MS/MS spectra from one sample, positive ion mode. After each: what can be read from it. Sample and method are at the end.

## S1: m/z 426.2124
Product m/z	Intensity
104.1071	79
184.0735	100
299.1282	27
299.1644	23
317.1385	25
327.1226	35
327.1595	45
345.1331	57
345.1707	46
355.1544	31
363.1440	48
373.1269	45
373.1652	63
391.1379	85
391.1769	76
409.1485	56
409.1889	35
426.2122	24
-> By mass alone: 104.1071 C5H14NO+. Commonly read as 104.1071 (choline), though other structures fit. Observed at 5.1 min.

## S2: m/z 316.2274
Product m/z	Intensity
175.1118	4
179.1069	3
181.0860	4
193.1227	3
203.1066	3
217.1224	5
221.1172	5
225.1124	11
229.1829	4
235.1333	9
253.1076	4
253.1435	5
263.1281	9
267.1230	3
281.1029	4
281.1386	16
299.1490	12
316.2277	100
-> Best ion formula, uncertain: C20H30NO2+. The call may need more than this one scan. Observed at 5.4 min.

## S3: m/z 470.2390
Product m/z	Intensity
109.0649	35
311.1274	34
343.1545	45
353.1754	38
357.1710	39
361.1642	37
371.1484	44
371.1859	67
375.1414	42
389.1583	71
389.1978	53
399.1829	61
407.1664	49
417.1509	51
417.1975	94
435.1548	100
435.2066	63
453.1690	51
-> Composition C23H36NO9+; not identified further. A better scan would help confirm this. Observed at 5.9 min.

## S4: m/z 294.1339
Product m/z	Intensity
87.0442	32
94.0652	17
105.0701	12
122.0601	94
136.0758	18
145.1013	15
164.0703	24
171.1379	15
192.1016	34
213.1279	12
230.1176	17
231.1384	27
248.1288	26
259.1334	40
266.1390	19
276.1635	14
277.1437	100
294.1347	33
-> Best ion formula, uncertain: C15H20NO5+. Another ion of the same compound would help confirm this. (p = 0.63). Observed at 6.5 min.
Peak assignments: 87.0442: C4H7O2+ | 94.0652: C6H8N+ | 105.0701: C8H9+ | 122.0601: C7H8NO+ | 136.0758: C8H10NO+ | 145.1013: C11H13+ | 164.0703: C9H10NO2+ | 192.1016: C11H14NO2+ | 230.1176: C14H16NO2+ | 248.1288: C14H18NO3+ | 266.1390: C14H20NO4+ | 294.1347: precursor

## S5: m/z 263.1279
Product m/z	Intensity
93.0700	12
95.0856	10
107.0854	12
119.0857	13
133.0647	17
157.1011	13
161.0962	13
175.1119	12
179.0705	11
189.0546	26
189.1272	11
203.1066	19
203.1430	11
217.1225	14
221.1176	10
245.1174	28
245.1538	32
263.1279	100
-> Composition C15H19O4+; not identified further. (p = 1.00). Observed at 7.2 min.
Peak assignments: 93.0700: C7H9+ | 95.0856: C7H11+ | 107.0854: C8H11+ | 119.0857: C9H11+ | 133.0647: C9H9O+ | 157.1011: C12H13+ | 161.0962: C11H13O+ | 175.1119: C12H15O+ | 179.0705: C10H11O3+ | 189.0546: C11H9O3+ | 189.1272: C13H17O+ | 203.1066: C13H15O2+ | 217.1225: C14H17O2+ | 221.1176: C13H17O3+ | 245.1174: C15H17O3+ | 263.1279: precursor

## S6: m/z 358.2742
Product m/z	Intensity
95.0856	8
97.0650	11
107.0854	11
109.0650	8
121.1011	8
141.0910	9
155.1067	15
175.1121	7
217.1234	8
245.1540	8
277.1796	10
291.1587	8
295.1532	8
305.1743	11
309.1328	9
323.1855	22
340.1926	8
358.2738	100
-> By mass alone: 155.1067 C9H15O2+, 141.0910 C8H13O2+, 121.1011 C9H13+, 109.0650 C7H9O+, 107.0854 C8H11+, 97.0650 C6H9O+, 95.0856 C7H11+. Observed at 7.6 min.

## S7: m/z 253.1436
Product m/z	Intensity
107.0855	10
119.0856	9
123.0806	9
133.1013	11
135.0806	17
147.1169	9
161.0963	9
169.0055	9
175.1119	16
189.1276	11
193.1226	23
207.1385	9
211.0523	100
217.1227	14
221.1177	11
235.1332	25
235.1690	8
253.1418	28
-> Composition C14H21O4+; not identified further. (p = 1.00). Observed at 7.9 min.
Peak assignments: 107.0855: C8H11+ | 119.0856: C9H11+ | 123.0806: C8H11O+ | 133.1013: C10H13+ | 135.0806: C9H11O+ | 147.1169: C11H15+ | 161.0963: C11H13O+ | 175.1119: C12H15O+ | 189.1276: C13H17O+ | 193.1226: C12H17O2+ | 207.1385: C13H19O2+ | 217.1227: C14H17O2+ | 221.1177: C13H17O3+ | 235.1332: C14H19O3+ | 253.1418: precursor

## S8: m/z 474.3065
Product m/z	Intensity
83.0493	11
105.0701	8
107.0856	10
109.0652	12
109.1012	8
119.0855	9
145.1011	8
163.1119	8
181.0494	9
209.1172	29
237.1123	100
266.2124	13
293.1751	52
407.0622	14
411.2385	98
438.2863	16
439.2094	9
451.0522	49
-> Neutral losses: 2 H2O to 438.2863. By mass alone: 163.1119 C11H15O+, 145.1011 C11H13+, 119.0855 C9H11+, 109.1012 C8H13+, 109.0652 C7H9O+, 107.0856 C8H11+, 105.0701 C8H9+, 83.0493 C5H7O+. Formula candidates: C24H44NO8+, score 0.42. Observed at 8.1 min.

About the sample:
Source given for the study: Ocean Environmental Samples
Acquired on: Q Exactive
Method: Q Exactive
Setting: ocean, CCE P2107 cruise
Dataset: 220420 CCEP2107JA EnvMetabOrbi
